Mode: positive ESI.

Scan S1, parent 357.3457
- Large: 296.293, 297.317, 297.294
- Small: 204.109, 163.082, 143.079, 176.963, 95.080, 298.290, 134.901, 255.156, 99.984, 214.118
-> Formula candidates: C21H45N2O2+ (34% of fragment height). Observed at 6.2 min.

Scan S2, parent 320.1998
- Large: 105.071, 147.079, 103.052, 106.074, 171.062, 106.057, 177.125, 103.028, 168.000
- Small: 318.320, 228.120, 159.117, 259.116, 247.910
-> The ion is C22H26NO+. This scan alone may not settle the call. Some main peaks are unassigned, so the spectrum may be mixed. Observed at 6.8 min.

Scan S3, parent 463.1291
- Large: 225.047, 299.060, 223.059, 207.031, 208.035, 224.067 [C12H9F3N+], 281.039, 209.035, 155.088, 341.212, 409.310, 285.003, 265.033, 356.076
-> The ion is C23H22F3N2O3S+. This scan alone may not settle the call. Confidence 0.90. Observed at 7.2 min.

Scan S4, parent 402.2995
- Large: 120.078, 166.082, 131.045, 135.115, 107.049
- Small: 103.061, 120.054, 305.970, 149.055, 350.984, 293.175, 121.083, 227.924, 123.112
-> The ion is C25H40NO3+. Some main peaks are unassigned, so the spectrum may be mixed. Observed at 7.2 min.

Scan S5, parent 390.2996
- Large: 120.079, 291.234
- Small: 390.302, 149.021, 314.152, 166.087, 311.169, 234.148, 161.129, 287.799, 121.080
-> Formula candidates: C24H40NO3+ (33% of fragment height). Observed at 7.4 min.

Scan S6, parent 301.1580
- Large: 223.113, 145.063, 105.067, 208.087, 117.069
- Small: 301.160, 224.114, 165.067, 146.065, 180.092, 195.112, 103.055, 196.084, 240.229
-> Formula candidates: C14H25N2O3S+ (71% of fragment height). By mass alone: 117.069 C9H9+, 103.055 C8H7+. Observed at 7.4 min.

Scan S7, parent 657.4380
- Large: 323.183 [C18H27O5+], 267.121 [C14H19O5+], 471.236 [C27H35O7+], 415.174 [C23H27O7+], 324.191, 527.295 [C31H43O7+]
- Small: 163.108, 219.170, 268.120, 149.053, 164.109, 219.097, 325.196, 107.046
-> Tentatively CC(C)(C)c1cc(CCC(=O)OCC(CO)(CO)COC(=O)CCc2cc(C(C)(C)C)c(O)c(C(C)(C)C)c2)cc(C(C)(C)C)c1O (C39H60O8, [M+H]+). Likely class: Benzene and substituted derivatives. Confidence 0.62. Observed at 7.5 min.
Structure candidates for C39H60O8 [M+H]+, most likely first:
CC(C)(C)c1cc(CCC(=O)OCC(CO)(CO)COC(=O)CCc2cc(C(C)(C)C)c(O)c(C(C)(C)C)c2)cc(C(C)(C)C)c1O, p=0.62
CC(C)(C)c1cc(CCC(=O)OCC(C)(COC(=O)CCc2cc(C(C)(C)C)c(O)c(C(C)(C)C)c2)C(O)O)cc(C(C)(C)C)c1O, p=0.07
other, p=0.31

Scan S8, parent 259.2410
- Large: 189.164 [C14H21+], 177.162 [C13H21+], 133.097, 135.114, 107.085 [C8H11+], 147.114, 121.101 [C9H13+], 105.070 [C8H9+], 149.128, 203.176, 119.087 [C9H11+]
- Small: 178.162, 109.103, 198.009
-> Best ion formula, uncertain: C19H31+. Possibly formed in the source. Confidence 0.89. Observed at 7.5 min.

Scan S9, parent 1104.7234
- Large: 682.628, 683.621 [C42H83O6+], 684.656
- Small: 300.288 [C18H38NO2+], 680.621, 787.447 [C33H72O18P+], 823.964, 583.275, 468.326, 490.653, 395.238 [C29H31O+], 400.373, 311.244, 534.277
-> Best ion formula, uncertain: C54H107NO19P+. This scan alone may not settle the call. Confidence 0.70. Observed at 8.1 min.
Structure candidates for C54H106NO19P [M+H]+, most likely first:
MIPC-D (C24), CCCCCCCCCCCCCCCCCCCCCC(O)C(O)C(=O)NC(COP(=O)(O)OC1C(O)C(O)C(O)C(O)C1OC1OC(CO)C(O)C(O)C1O)C(O)C(O)CCCCCCCCCCCCCC, p=0.20
other, p=0.80

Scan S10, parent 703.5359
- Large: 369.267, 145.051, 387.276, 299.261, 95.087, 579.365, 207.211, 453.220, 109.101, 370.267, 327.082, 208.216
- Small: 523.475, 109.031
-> C39H75O10+; most likely C39H74O10 as [M+H]+. No structure assigned. Observed at 8.9 min.

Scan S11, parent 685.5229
- Large: 299.258 [C18H35O3+], 369.265 [C21H37O5+], 370.267, 300.259, 207.214
- Small: 225.222 [C15H29O+], 327.248, 523.485 [C37H63O+], 519.375, 683.491, 137.129, 387.278, 123.113, 407.284
-> Best ion formula, uncertain: C39H73O9+. Confidence 0.81. Observed at 8.9 min.

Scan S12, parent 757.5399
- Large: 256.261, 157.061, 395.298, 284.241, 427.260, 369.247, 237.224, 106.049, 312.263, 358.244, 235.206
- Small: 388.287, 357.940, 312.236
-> By mass alone: 106.049 C3H8NO3+. Observed at 9.1 min.

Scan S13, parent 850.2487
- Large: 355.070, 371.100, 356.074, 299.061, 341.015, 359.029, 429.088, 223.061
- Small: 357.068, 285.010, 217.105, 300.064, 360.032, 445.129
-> Reads as siloxane background ion. Confidence 0.95. Observed at 9.5 min.

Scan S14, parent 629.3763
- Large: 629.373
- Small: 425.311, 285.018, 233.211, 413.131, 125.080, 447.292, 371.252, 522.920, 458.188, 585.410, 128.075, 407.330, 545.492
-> Best ion formula, uncertain: C38H55NaO4P+. Another ion of the same compound would help confirm this. Observed at 9.7 min.

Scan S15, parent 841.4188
- Large: 563.229 [C32H35O9+], 619.289 [C36H43O9+], 107.047, 564.223, 620.285, 675.359, 163.108, 415.188 [C27H27O4+], 219.169, 565.230 [C28H37O12+]
- Small: 149.056, 287.153, 164.118, 823.386
-> Tentatively CC(C)(C)c1cc(CCC(=O)OCC(COC(=O)CCc2ccc(O)cc2)(COC(=O)CCc2ccc(O)cc2)COC(=O)CCc2ccc(O)cc2)cc(C(C)(C)C)c1O (C49H60O12, [M+H]+). Confidence 0.60. Observed at 9.8 min.
Structure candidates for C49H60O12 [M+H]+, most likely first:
CC(C)(C)c1cc(CCC(=O)OCC(COC(=O)CCc2ccc(O)cc2)(COC(=O)CCc2ccc(O)cc2)COC(=O)CCc2ccc(O)cc2)cc(C(C)(C)C)c1O, p=0.60
other, p=0.40

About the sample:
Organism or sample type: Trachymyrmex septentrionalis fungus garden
Instrument: maXis
Material: fungus garden
Method: C18 UHPLC, maXis Q-TOF ESI
Extract: DCM:MeOH 2:1
Dataset: 20180213 NSF FGA metadata MassIVE
